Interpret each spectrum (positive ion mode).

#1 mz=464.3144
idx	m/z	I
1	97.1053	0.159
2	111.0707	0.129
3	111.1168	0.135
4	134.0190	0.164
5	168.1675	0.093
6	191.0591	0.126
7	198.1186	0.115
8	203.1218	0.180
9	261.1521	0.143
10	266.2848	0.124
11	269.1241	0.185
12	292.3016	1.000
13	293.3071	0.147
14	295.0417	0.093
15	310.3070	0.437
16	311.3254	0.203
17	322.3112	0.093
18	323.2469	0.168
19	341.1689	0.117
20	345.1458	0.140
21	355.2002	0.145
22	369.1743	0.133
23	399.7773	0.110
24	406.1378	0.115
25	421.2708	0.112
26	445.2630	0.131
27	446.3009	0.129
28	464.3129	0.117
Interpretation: A weak lead: LPE O-18:2, C23H46NO6P, [M+H]+. Elutes at 7.1 min.

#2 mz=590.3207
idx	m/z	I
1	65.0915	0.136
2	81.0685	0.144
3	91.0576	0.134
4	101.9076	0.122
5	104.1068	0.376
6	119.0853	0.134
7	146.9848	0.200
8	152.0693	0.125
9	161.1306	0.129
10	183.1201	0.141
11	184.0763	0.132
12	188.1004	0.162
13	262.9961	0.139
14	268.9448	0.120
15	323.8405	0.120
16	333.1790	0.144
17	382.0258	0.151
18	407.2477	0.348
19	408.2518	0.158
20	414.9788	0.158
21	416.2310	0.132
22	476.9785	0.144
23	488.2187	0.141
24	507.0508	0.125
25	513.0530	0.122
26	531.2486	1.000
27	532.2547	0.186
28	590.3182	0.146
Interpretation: A weak lead: LPC 22:6, C30H50NO7P, [M+Na]+. Confidence 0.54. Elutes at 6.6 min.
Annotated peaks: 104.1068: C5H14NO+; 119.0853: C9H11+; 146.9848: C4H4O4P+; 184.0763: C12H10NO+; 333.1790: C14H31NaO5P+; 416.2310: C22H36NNaO3P+; 488.2187: C24H36NNaO6P+; 531.2486: C27H41NaO7P+; 590.3182: precursor

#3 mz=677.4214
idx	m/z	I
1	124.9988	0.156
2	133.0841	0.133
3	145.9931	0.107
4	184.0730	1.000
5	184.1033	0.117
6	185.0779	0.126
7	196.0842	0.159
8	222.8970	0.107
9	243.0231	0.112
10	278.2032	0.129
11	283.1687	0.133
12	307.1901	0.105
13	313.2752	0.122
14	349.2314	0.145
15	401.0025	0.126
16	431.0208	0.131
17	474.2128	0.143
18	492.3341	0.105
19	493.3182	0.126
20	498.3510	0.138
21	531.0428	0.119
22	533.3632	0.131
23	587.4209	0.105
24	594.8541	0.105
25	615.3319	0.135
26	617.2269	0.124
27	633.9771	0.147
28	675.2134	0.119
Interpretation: Best ion formula, uncertain: C34H63NO10P+. The selected precursor is its M+1 isotope peak. Elutes at 7.2 min.

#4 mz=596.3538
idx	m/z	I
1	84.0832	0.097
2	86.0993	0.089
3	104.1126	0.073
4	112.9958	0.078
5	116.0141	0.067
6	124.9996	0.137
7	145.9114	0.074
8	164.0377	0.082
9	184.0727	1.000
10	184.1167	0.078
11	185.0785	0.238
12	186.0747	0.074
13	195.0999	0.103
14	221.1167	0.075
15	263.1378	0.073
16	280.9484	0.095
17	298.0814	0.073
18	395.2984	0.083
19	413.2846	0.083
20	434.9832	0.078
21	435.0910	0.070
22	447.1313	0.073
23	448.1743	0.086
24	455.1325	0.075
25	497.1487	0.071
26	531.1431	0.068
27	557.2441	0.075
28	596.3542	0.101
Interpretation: Probably PC 20:1;O2, C28H54NO10P, as [M+H]+. Confidence 0.74. Elutes at 7.0 min.
Annotated peaks: 124.9996: C2H6O4P+; 184.0727: C5H15NO4P+; 221.1167: C13H17O3+; 395.2984: C20H43O7+; 596.3542: precursor

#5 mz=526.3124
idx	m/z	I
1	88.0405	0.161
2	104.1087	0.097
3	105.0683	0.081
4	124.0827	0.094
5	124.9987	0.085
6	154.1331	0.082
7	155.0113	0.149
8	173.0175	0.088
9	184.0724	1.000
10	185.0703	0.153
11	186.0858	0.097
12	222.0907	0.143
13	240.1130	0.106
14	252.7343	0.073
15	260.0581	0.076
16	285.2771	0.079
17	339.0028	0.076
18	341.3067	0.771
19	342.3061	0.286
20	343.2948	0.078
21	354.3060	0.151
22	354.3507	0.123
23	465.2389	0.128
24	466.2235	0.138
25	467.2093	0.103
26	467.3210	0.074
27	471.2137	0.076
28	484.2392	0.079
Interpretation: A weak lead: LPS 18:0, C24H48NO9P, [M+H]+. Confidence 0.57. Elutes at 7.4 min.
Annotated peaks: 155.0113: C3H8O5P+; 184.0724: C5H15NO4P+; 222.0907: C15H12NO+; 285.2771: C18H37O2+; 341.3067: C21H41O3+

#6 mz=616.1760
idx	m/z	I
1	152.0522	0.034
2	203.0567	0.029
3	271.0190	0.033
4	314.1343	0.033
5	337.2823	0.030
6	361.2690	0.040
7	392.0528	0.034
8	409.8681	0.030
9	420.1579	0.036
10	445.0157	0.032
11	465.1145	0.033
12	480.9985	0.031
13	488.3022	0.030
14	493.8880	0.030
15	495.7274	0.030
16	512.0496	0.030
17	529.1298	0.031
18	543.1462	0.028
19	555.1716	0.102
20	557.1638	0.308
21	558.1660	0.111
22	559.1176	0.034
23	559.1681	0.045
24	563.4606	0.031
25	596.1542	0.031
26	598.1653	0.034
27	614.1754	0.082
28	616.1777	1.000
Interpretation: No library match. Formula candidates: C26H32F2N3O10S+ 0.14. Precursor loses H2O to 598.1653. Elutes at 6.4 min.

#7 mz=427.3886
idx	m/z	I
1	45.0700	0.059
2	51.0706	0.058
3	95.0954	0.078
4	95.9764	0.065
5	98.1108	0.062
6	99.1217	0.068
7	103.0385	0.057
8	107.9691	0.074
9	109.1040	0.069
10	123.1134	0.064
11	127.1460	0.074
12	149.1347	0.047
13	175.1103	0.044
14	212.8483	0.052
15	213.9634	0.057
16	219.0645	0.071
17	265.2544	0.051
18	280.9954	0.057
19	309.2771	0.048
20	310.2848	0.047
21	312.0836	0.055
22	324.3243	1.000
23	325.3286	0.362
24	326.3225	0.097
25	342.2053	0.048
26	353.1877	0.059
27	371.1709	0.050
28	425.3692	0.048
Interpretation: Likely formula C25H50N2O3 ([M+H]+, ion C25H51N2O3+). Confidence 0.86. Elutes at 7.4 min.
Annotated peaks: 45.0700: C3H9+; 103.0385: C4H7O3+; 309.2771: C20H37O2+; 324.3243: C21H42NO+
Structure candidates for C25H50N2O3 [M+H]+, most likely first: 38% carboxymethyl-dimethyl-[3-(octadecanoylamino)propyl]azanium, CCCCCCCCCCCCCCCCCC(=O)NCCC[N+](C)(C)CC(=O)[O-]; 7% CC(C)CCCCCCCCCCCCCCC(=O)NCCC[N+](C)(C)CC(=O)[O-]; 55% none of these

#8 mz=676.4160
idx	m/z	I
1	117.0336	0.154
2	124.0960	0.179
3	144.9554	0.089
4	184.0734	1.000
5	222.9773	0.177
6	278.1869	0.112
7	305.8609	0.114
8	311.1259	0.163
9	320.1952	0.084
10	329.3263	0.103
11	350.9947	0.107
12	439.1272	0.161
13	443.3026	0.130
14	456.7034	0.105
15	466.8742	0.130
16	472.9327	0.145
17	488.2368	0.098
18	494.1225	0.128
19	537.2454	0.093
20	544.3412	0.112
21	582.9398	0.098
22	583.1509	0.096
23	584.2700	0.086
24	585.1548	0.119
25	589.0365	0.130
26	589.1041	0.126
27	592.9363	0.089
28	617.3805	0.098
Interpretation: Best ion formula, uncertain: C34H63NO10P+. A better scan would help confirm this. Elutes at 7.1 min.

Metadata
Species: Mus musculus
Instrument: maXis
Health: healthy
Method: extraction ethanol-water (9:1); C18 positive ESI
Sex: female
Genotype: germ free
Extract: ethanol-water (9:1)
Study: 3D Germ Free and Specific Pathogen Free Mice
